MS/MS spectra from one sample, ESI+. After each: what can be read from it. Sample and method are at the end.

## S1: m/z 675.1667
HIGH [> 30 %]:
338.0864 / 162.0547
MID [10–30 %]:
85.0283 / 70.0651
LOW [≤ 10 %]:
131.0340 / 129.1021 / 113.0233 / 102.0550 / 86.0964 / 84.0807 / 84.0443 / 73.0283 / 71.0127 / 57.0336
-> Ion formula probably C30H31N2O16+. tR 3.5 min.

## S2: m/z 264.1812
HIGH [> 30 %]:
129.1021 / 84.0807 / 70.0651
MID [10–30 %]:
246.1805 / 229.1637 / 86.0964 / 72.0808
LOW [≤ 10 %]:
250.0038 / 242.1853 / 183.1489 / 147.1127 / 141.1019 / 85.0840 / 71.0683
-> Ion formula probably C12H26NO5+. This ion alone may not settle the call. tR 3.5 min.

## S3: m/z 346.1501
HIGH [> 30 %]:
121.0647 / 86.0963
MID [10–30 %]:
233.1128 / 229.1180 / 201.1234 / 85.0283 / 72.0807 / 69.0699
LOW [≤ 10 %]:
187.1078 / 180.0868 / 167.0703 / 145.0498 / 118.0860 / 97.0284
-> Ion formula probably C15H24NO8+. A better scan would help confirm this. tR 3.6 min.

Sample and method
Species: Mus musculus
Acquired on: Q Exactive
This injection: extract: 70% methanol; genotype: wild type; material: kidney
Study: BAAT knockout mouse metabolome
